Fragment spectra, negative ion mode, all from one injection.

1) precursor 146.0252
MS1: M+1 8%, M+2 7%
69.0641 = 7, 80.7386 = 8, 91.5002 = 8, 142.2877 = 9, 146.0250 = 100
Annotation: Tentative composition C8H4NO2-. A better scan would help confirm this. Eluted at 7.5 min. CE 40.

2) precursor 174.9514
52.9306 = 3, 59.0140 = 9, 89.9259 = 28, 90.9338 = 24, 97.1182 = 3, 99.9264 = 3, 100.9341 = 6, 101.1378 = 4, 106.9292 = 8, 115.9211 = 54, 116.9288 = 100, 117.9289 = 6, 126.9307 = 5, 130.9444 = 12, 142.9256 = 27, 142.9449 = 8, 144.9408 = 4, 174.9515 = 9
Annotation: Likely inorganic or metal-containing ion. Estimated probability 0.80. The spectrum may be mixed. Eluted at 7.6 min. CE 40.

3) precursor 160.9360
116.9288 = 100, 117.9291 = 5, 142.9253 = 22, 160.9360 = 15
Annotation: Likely inorganic or metal-containing ion. Estimated probability 0.80. Eluted at 7.6 min. CE 40.

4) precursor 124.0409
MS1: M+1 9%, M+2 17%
55.4302 = 25, 64.2582 = 24, 66.0350 = 37 C4H4N-, 68.6627 = 22, 94.0299 = 100 C5H4NO-, 100.5598 = 25, 124.0407 = 71 C6H6NO2- (precursor)
Annotation: The ion is C6H6NO2-. Class: Organooxygen compounds. Estimated probability 1.00. Eluted at 7.6 min. CE 40.

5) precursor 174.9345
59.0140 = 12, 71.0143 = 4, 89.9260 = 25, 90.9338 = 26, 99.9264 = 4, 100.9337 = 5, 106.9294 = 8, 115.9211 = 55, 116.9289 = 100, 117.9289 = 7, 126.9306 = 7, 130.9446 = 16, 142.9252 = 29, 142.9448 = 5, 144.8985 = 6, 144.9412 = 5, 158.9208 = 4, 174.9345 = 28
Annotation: Likely inorganic or metal-containing ion. Estimated probability 0.80. The spectrum may be mixed. Eluted at 7.6 min. CE 40.

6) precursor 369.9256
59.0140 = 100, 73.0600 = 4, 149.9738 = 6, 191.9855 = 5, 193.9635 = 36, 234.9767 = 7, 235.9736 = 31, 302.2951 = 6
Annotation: Likely inorganic or metal-containing ion. Estimated probability 0.80. Eluted at 7.6 min. CE 40.

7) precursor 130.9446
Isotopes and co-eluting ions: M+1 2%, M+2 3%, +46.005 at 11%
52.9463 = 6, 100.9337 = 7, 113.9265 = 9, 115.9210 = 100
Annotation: Likely inorganic or metal-containing ion. Estimated probability 0.80. Eluted at 7.6 min. CE 40.

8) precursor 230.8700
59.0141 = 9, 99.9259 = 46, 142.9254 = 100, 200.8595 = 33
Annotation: Likely inorganic or metal-containing ion. Estimated probability 0.80. Eluted at 7.6 min. CE 40.

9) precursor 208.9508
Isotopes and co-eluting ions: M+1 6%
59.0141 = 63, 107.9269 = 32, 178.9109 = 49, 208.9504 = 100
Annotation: Likely inorganic or metal-containing ion. A better scan would help confirm this. Estimated probability 0.78. Eluted at 7.6 min. CE 40.

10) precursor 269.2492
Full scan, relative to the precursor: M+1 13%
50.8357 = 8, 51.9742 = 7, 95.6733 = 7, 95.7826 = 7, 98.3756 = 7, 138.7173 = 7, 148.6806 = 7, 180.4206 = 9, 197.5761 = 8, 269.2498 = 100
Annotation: Tentative composition C17H33O2-. A better scan would help confirm this. Eluted at 7.6 min. CE 40.

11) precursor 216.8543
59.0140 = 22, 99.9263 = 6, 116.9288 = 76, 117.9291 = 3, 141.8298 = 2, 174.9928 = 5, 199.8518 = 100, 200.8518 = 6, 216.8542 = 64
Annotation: Likely inorganic or metal-containing ion. Estimated probability 0.80. Eluted at 7.6 min. CE 40.

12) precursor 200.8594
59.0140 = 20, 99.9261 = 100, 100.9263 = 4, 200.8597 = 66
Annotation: Likely inorganic or metal-containing ion. A better scan would help confirm this. Estimated probability 0.78. Eluted at 7.7 min. CE 40.

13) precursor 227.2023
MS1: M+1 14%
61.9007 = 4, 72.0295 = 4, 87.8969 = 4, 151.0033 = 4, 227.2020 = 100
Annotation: The ion is C14H27O2-. Eluted at 7.7 min. CE 40.

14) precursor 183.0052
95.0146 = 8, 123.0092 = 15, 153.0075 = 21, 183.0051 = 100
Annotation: [M-H]- of C6H4N2O5; best candidate, uncertain: 2,4-Dinitrophenol, O=[N+]([O-])c1ccc(O)c([N+](=O)[O-])c1. Eluted at 7.7 min. CE 40.

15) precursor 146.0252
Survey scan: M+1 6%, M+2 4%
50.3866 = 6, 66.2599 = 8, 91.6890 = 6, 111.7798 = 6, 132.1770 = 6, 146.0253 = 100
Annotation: Tentative composition C8H4NO2-. A better scan would help confirm this. Eluted at 7.7 min. CE 40.

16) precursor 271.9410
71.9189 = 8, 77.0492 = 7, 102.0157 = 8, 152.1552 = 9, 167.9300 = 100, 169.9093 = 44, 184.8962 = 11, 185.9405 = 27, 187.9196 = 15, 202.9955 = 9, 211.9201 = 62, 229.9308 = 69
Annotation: Likely inorganic or metal-containing ion. Estimated probability 0.80. Eluted at 7.7 min. CE 40.

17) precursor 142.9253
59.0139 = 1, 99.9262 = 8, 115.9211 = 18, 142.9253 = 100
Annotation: Tentative composition C3BrN2-. A better scan would help confirm this. Eluted at 7.7 min. CE 40.

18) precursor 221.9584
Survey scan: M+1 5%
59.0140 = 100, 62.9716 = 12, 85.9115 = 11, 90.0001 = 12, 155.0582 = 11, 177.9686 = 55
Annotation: Mass differences fit CO2 to 177.9686. Formula: undetermined. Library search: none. Eluted at 7.8 min. CE 40.

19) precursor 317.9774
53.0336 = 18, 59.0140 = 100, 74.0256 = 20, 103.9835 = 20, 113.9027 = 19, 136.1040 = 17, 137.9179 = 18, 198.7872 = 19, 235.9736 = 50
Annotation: Reads as salt cluster ion (C6H11NO8PNaK-). A better scan would help confirm this. Estimated probability 0.93. Eluted at 7.8 min. CE 40.

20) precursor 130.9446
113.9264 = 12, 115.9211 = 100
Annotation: Likely inorganic or metal-containing ion. Estimated probability 0.80. Eluted at 7.8 min. CE 40.

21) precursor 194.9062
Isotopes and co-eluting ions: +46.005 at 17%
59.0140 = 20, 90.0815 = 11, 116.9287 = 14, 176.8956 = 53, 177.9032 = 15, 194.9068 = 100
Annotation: Likely inorganic or metal-containing ion. Estimated probability 0.80. Eluted at 7.8 min. CE 40.

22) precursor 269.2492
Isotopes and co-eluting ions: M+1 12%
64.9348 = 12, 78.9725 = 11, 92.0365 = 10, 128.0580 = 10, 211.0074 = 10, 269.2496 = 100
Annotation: Tentative composition C17H33O2-. Eluted at 7.8 min. CE 40.

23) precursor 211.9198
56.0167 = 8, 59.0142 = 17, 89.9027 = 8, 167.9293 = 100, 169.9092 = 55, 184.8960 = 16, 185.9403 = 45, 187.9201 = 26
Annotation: Likely inorganic or metal-containing ion. Estimated probability 0.80. Eluted at 7.8 min. CE 40.

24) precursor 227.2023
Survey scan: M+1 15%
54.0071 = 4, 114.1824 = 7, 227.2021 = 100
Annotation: Tentative composition C14H27O2-. A better scan would help confirm this. Eluted at 7.9 min. CE 40.

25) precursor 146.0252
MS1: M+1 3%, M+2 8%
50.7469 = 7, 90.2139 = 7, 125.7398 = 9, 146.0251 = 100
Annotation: The ion is C8H4NO2-. A better scan would help confirm this. Eluted at 7.9 min. CE 40.

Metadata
Source: Mus musculus
MS platform: Thermo Q Exactive HF hybrid Orbitrap
Genotype: wild type
Strain: FVB129 (wild-type control for FMR1)
Material: anterior cingulate cortex
Sample: treatment: WT; chromatography: Reversed phase; Thermo Hypersil GOLD aQ (100 x 2.1mm,1.9um); sample source: Anterior Cingulate Cortex
Dataset: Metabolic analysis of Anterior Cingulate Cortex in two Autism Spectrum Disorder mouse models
